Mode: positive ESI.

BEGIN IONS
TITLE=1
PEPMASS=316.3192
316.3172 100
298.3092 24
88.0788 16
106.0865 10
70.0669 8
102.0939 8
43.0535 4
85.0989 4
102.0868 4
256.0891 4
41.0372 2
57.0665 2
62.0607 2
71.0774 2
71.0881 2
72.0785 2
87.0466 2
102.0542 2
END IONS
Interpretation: Mass differences fit H2O to 298.3092. By mass alone: 106.0865 C4H12NO2+, 102.0542 C4H8NO2+, 62.0607 C2H8NO+, 43.0535 C3H7+, 41.0372 C3H5+. Formula: undetermined. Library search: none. tR 0.7 min.

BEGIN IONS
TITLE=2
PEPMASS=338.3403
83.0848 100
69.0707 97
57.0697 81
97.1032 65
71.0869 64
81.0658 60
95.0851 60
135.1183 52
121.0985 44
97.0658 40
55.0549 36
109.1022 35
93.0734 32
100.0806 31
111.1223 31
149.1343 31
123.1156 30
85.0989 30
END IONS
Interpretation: Best ion formula, uncertain: C22H44NO+. Estimated probability 0.80. tR 0.7 min.
Annotated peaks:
55.0549: C4H7+
57.0697: C4H9+
69.0707: C5H9+
71.0869: C5H11+
83.0848: C6H11+
95.0851: C7H11+
97.0658: C6H9O+
109.1022: C8H13+
123.1156: C9H15+

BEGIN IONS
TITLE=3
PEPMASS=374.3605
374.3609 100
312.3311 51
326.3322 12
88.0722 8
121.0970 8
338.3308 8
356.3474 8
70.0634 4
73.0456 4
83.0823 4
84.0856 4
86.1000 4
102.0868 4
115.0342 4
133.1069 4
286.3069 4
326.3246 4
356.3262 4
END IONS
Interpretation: Ion formula C22H48NO3+; adduct and structure open. This ion alone may not settle the call. tR 0.7 min.

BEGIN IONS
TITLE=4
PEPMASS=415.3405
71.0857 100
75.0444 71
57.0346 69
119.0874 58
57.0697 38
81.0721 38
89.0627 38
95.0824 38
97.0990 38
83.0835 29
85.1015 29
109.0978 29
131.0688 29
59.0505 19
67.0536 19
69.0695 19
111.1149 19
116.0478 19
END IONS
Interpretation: Best ion formula, uncertain: C24H47O5+. The call may need more than this one scan. Estimated probability 0.78. tR 0.7 min.
Annotated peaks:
57.0346: C3H5O+
57.0697: C4H9+
59.0505: C3H7O+
67.0536: C5H7+
69.0695: C5H9+
71.0857: C5H11+
75.0444: C3H7O2+
85.1015: C6H13+
131.0688: C6H11O3+

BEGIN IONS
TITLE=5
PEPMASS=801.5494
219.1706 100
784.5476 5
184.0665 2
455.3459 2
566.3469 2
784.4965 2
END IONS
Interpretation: [M+NH4]+ of C48H69N3O6; a weak lead is Irganox 3114, CC(C)(C)c1cc(Cn2c(=O)n(Cc3cc(C(C)(C)C)c(O)c(C(C)(C)C)c3)c(=O)n(Cc3cc(C(C)(C)C)c(O)c(C(C)(C)C)c3)c2=O)cc(C(C)(C)C)c1O or something close to it. Estimated probability 0.51. tR 0.7 min.
Chance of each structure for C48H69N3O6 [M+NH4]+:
0.44 Irganox 3114, CC(C)(C)c1cc(Cn2c(=O)n(Cc3cc(C(C)(C)C)c(O)c(C(C)(C)C)c3)c(=O)n(Cc3cc(C(C)(C)C)c(O)c(C(C)(C)C)c3)c2=O)cc(C(C)(C)C)c1O
0.56 none of these
Annotated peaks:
219.1706: C10H23N2O3+

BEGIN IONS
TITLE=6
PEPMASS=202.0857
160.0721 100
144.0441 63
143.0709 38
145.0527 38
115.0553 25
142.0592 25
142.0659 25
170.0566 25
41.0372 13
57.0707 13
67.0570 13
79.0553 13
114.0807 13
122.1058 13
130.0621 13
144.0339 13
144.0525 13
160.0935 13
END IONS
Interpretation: Best ion formula, uncertain: C12H12NO2+. A better scan would help confirm this. Much of the strong signal is not assigned to this ion. tR 0.7 min.

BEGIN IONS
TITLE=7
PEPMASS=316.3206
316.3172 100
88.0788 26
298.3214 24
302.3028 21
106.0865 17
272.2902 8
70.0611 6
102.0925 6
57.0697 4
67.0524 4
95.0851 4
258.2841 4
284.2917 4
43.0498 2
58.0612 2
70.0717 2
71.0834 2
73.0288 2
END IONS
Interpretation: By mass alone: 106.0865 C4H12NO2+, 102.0925 C5H12NO+, 73.0288 C3H5O2+, 57.0697 C4H9+. Formula: undetermined. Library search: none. tR 0.7 min.

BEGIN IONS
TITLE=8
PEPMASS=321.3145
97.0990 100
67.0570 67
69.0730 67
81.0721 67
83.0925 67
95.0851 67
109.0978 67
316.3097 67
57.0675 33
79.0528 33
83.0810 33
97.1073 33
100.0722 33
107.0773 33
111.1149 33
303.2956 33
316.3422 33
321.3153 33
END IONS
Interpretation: Ion formula C22H41O+; adduct and structure open. A better scan would help confirm this. Much of the strong signal is not assigned to this ion. tR 0.7 min.

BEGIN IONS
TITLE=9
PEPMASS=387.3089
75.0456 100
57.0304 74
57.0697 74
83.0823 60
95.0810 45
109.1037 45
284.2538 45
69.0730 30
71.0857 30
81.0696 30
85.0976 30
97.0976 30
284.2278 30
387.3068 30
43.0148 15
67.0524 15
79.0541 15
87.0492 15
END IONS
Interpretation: Best ion formula, uncertain: C22H43O5+. The call may need more than this one scan. Much of the strong signal is not assigned to this ion. tR 0.7 min.

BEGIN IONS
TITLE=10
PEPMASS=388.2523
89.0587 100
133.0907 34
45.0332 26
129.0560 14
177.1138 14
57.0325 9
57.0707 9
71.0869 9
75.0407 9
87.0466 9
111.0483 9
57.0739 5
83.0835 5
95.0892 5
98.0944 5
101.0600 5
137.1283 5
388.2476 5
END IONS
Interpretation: Likely Octaethylene glycol, OCCOCCOCCOCCOCCOCCOCCOCCO (C16H34O9, [M+NH4]+). Estimated probability 0.83. tR 0.7 min.
Chance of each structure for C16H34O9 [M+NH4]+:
0.83 Octaethylene glycol, OCCOCCOCCOCCOCCOCCOCCOCCO
0.17 none of these
Annotated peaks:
45.0332: C2H5O+
57.0325: C3H5O+
57.0707: C4H9+
71.0869: C5H11+
89.0587: C4H9O2+ (piece *CCOCCO)
101.0600: C5H9O2+

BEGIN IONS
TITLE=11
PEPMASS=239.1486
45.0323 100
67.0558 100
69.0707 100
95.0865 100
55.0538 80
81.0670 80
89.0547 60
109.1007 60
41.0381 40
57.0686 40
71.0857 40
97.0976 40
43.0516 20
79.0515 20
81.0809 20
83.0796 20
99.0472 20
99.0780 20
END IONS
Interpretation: Likely pentaethylene glycol, OCCOCCOCCOCCOCCO (C10H22O6, [M+H]+). Likely class: Organooxygen compounds. A better scan would help confirm this. Estimated probability 0.70. tR 0.7 min.
Chance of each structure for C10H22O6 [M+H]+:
0.70 pentaethylene glycol, OCCOCCOCCOCCOCCO
0.30 none of these
Annotated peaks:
41.0381: C3H5+
45.0323: C2H5O+
55.0538: C4H7+
57.0686: C4H9+
69.0707: C5H9+
71.0857: C5H11+
95.0865: C7H11+
109.1007: C8H13+

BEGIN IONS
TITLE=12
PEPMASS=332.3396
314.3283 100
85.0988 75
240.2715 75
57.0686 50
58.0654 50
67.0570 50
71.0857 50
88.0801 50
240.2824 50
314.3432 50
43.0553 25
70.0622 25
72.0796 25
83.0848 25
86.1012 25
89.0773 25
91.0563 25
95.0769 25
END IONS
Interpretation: Mass differences fit H2O to 314.3283. By mass alone: 83.0848 C6H11+, 72.0796 C4H10N+, 71.0857 C5H11+, 58.0654 C3H8N+, 57.0686 C4H9+, 43.0553 C3H7+. Formula: undetermined. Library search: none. tR 0.7 min.

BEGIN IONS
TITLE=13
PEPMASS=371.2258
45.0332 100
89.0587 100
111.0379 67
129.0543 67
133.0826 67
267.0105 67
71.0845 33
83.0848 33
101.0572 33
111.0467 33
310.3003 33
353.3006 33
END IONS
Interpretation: Best ion formula, uncertain: C16H35O9+. This ion alone may not settle the call. Estimated probability 0.75. tR 0.7 min.
Annotated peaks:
45.0332: C2H5O+
71.0845: C5H11+
83.0848: C6H11+
89.0587: C4H9O2+
129.0543: C6H9O3+

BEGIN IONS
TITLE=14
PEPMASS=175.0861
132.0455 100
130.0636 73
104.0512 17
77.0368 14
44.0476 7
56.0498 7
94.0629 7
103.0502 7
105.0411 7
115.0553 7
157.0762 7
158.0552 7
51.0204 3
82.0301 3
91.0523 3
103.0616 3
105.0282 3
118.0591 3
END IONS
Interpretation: C10H11N2O+; most likely C10H10N2O as [M+H]+. No structure assigned. A better scan would help confirm this. Estimated probability 0.84. tR 0.7 min.
Annotated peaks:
56.0498: C3H6N+
115.0553: C9H7+ (CH4N2O lost)
130.0636: C9H8N+ (CH3NO lost)
132.0455: C8H6NO+ (C2H5N lost)
157.0762: C10H9N2+ (H2O lost)

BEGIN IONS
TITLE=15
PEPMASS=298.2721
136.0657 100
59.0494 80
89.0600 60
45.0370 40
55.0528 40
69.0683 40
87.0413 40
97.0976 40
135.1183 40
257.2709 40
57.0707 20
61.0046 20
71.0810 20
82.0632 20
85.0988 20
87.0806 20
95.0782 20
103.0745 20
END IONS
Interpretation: Ion formula C18H36NO2+; adduct and structure open. A better scan would help confirm this. Much of the strong signal is not assigned to this ion. The spectrum may be mixed. tR 0.7 min.

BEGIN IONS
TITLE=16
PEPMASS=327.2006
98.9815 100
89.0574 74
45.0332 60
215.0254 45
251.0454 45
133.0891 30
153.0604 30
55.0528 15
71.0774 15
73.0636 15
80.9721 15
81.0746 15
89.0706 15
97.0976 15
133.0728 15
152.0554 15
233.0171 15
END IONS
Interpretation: Best ion formula, uncertain: C14H31O8+. Much of the strong signal is not assigned to this ion. tR 0.7 min.

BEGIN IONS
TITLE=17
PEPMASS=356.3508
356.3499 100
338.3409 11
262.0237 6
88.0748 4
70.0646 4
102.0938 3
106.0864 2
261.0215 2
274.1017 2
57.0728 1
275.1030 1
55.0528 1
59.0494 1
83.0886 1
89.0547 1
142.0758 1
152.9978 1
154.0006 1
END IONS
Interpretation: Best ion formula, uncertain: C22H46NO2+. Estimated probability 0.60. tR 0.7 min.
Chance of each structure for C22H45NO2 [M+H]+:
0.28 n-oleyldiethanolamine, CCCCCCCCC=CCCCCCCCCN(CCO)CCO
0.72 none of these
Annotated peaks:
55.0528: C4H7+
59.0494: C3H7O+
70.0646: C4H8N+
88.0748: C4H10NO+
106.0864: C4H12NO2+
338.3409: C22H44NO+ (H2O lost)
356.3499: C22H46NO2+ (precursor)

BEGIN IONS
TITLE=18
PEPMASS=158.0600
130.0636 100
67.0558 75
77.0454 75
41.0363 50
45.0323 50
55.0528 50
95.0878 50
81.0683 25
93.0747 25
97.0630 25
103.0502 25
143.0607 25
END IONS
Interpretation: By mass alone: 55.0528 C4H7+. Formula: undetermined. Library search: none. The spectrum may be mixed. tR 0.7 min.

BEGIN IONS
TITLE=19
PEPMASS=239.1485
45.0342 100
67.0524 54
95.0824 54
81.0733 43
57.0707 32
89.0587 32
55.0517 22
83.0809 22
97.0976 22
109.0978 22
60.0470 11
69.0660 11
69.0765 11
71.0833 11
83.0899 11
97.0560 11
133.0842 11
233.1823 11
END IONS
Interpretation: Ion formula C10H23O6+; adduct and structure open. A better scan would help confirm this. Much of the strong signal is not assigned to this ion. The spectrum may be mixed. tR 0.7 min.

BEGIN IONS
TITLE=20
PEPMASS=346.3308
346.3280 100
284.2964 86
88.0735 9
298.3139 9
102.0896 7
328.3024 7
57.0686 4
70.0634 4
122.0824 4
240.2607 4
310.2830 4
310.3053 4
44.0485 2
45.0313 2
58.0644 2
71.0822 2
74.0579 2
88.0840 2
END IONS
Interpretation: Best ion formula, uncertain: C20H44NO3+. A better scan would help confirm this. Estimated probability 0.69. tR 0.7 min.
Annotated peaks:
57.0686: C4H9+
122.0824: C4H12NO3+
284.2964: C18H38NO+ (C2H6O2 lost)
346.3280: C20H44NO3+ (precursor)

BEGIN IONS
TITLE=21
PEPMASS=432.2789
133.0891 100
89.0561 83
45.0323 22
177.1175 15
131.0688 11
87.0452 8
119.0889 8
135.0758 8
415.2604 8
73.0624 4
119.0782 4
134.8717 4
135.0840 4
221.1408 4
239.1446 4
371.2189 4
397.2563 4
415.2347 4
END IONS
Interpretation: Ion formula C18H42NO10+; adduct and structure open. Likely class: Organooxygen compounds. A better scan would help confirm this. Estimated probability 0.97. tR 0.7 min.
Annotated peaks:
45.0323: C2H5O+
87.0452: C4H7O2+
131.0688: C6H11O3+

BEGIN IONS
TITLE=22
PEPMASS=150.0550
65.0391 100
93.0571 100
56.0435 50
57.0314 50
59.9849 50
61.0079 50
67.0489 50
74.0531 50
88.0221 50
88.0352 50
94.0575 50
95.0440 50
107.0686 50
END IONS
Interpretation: Ion formula C8H8NO2+; adduct and structure open. A better scan would help confirm this. Much of the strong signal is not assigned to this ion. tR 0.7 min.

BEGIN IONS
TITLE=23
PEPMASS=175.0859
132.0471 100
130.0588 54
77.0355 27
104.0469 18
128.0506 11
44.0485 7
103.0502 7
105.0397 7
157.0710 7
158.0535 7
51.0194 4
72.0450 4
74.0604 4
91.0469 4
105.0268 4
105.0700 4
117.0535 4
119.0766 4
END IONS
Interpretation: C10H11N2O+; most likely C10H10N2O as [M+H]+. No structure assigned. Much of the strong signal is not assigned to this ion. tR 0.7 min.

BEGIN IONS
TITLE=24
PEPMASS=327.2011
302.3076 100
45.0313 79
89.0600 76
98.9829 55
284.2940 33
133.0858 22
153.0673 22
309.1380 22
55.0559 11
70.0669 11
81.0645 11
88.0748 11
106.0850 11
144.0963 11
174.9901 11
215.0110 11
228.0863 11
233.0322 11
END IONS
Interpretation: By mass alone: 106.0850 C4H12NO2+, 89.0600 C4H9O2+, 88.0748 C4H10NO+. Possible markers: 89.0600 (polyethylene glycol unit). Formula: undetermined. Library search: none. tR 0.7 min.

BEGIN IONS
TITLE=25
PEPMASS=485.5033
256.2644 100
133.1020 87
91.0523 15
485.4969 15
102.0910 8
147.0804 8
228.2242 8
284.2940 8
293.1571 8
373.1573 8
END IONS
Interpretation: Ranked ion formulas (unconfirmed): C30H65N2O2+ (score 0.81, explains 69%). If right, neutral C30H64N2O2, [M+H]+. If C30H65N2O2+: assigned ions: 284.2940 C18H38NO+, 256.2644 C16H34NO+, 133.1020 C10H13+, 102.0910 C5H12NO+. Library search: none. The spectrum may be mixed. tR 0.8 min.

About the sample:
Species: Homo sapiens
Mass spectrometer: ABI Sciex 6600 TripleTOF
Sample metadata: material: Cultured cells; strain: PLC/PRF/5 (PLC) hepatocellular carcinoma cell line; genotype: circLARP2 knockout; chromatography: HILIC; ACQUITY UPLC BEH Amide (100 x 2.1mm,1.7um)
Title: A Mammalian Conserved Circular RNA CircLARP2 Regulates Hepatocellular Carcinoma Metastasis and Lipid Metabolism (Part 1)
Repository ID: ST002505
